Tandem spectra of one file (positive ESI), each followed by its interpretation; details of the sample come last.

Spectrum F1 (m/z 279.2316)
67.0537 8 = C5H7+
81.0693 24 = C6H9+ (C12H22O2 lost)
95.0849 25 = C7H11+ (C11H20O2 lost)
107.0848 6 = C8H11+ (C10H20O2 lost)
109.1004 18 = C8H13+ (C10H18O2 lost)
121.1009 9 = C9H13+ (C9H18O2 lost)
123.1161 15 = C9H15+ (C9H16O2 lost)
135.1161 7 = C10H15+ (C8H16O2 lost)
137.1319 19 = C10H17+ (C8H14O2 lost)
149.1321 6 = C11H17+ (C7H14O2 lost)
151.1478 7 = C11H19+ (C7H12O2 lost)
173.1320 12
195.1361 7 = C12H19O2+ (C6H12 lost)
209.1527 7 = C13H21O2+ (C5H10 lost)
219.1355 8
233.1525 11
237.1286 8
243.1366 6
261.1459 16
261.2022 6
261.2231 18
279.2321 100 = C18H31O2+ precursor
ID: Ion formula C18H31O2+; adduct and structure open. Class: Fatty Acyls. Retention 439 s.

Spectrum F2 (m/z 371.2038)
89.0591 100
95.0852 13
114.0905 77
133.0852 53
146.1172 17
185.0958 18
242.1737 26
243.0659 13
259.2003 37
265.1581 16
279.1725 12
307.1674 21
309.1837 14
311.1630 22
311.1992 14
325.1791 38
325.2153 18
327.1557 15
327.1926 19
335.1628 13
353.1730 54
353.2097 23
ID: Low-mass fragments fit 146.1172 C7H16NO2+, 133.0852 C6H13O3+, 114.0905 C6H12NO+, 95.0852 C7H11+, 89.0591 C4H9O2+. Commonly read as 133.0852 (polyethylene glycol unit), 89.0591 (polyethylene glycol unit), though other structures fit. Retention 443 s.

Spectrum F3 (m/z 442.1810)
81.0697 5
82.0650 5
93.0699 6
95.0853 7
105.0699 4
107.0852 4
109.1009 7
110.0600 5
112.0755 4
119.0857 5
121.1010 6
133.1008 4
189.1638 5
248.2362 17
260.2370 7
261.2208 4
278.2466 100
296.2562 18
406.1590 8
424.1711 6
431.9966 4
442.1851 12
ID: Low-mass fragments fit 121.1010 C9H13+, 109.1009 C8H13+, 95.0853 C7H11+, 93.0699 C7H9+, 82.0650 C5H8N+. Formula candidates: C21H33NO5PS+, score 0.13. Retention 460 s.

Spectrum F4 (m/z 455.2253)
95.0848 2 = C7H11+
109.0642 2 = C7H9O+
109.1007 2 = C8H13+
117.0540 2 = C5H9O3+
119.0847 2 = C9H11+
121.0645 2 = C8H9O+
135.1162 2 = C10H15+
147.0801 2 = C10H11O+
165.0907 2 = C10H13O2+
171.1164 2 = C13H15+
189.0894 2 = C12H13O2+
199.1114 2 = C14H15O+
215.1264 15 = C11H19O4+
216.1302 17
217.1224 2
229.1212 2 = C15H17O2+
377.2077 2
409.1965 2
409.2363 3
411.2119 3
437.2281 3
455.2231 100 = C21H36NaO9+ precursor
ID: Best ion formula, uncertain: C21H36NaO9+. The call may need more than this one scan. Retention 438 s.

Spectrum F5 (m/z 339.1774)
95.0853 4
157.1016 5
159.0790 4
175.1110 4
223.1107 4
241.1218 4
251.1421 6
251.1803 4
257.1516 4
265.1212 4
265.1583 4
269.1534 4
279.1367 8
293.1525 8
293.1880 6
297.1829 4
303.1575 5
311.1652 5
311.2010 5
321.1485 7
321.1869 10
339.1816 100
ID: Low-mass fragments fit 95.0853 C7H11+. Retention 444 s.

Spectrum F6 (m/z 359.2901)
107.0847 1
109.1007 1
121.1004 1
134.0809 2
171.1159 1
189.0901 1
226.2157 100 = C14H28NO+ (C5H11NO3 lost)
229.1203 1
281.1516 1
285.1478 1
285.1838 1
295.1671 2
299.1626 2
313.1779 3
313.2144 2
323.1449 1
327.1578 1
341.1728 5
341.2090 3
ID: Ion C19H39N2O4+, likely [M+H]+ of C19H38N2O4; structure open. Retention 461 s.
Chance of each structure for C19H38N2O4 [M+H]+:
- CCCCCCCCCCCC(=O)NCCN(CCO)CCC(=O)O, p=0.19
- CCCCCCCCCCCC(=O)NCCN(CCO)C(C)C(=O)O, p=0.06
- not listed, p=0.75

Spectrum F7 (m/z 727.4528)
82.0647 1
127.1238 1
152.8508 1
156.1012 30 = C8H14NO2+
167.0101 1
171.1017 2 = C9H15O3+
179.2188 1
191.0317 1
244.9325 1
305.1544 2
375.8849 1
434.4611 1
462.3215 1
518.0812 1
604.9079 1
626.3141 1
673.3949 2
691.4174 3
709.4396 18 = C41H61N2O8+ (H2O lost)
710.4252 2
727.4504 100 = C41H63N2O9+ precursor
ID: Ion C41H63N2O9+, likely [M+H]+ of C41H62N2O9; structure open. A better scan would help confirm this. Retention 439 s.

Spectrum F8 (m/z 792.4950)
89.0592 10 = C4H9O2+
97.1006 2
107.0851 1
125.0954 3
133.0852 12 = C6H13O3+
177.1115 1
215.1273 4 = C11H19O4+
229.1424 100 = C12H21O4+
241.1425 1
259.1521 3
ID: Ion C36H74NO17+, likely [M+NH4]+ of C36H70O17; structure open. Retention 442 s.
Chance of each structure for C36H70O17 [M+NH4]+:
- COC(=O)CCCCCCCC(=O)OCCOCCOCCOCCOCCOCCOCCOCCOCCOCCOCCOCCOCCO (in silico), p=0.13
- O=C(O)CCCCCCCCC(=O)OCCOCCOCCOCCOCCOCCOCCOCCOCCOCCOCCOCCOCCO (in silico), p=0.03
- not listed, p=0.84

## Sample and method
Source given for the study: environmental samples
Instrument: LTQ Orbitrap Elite
Study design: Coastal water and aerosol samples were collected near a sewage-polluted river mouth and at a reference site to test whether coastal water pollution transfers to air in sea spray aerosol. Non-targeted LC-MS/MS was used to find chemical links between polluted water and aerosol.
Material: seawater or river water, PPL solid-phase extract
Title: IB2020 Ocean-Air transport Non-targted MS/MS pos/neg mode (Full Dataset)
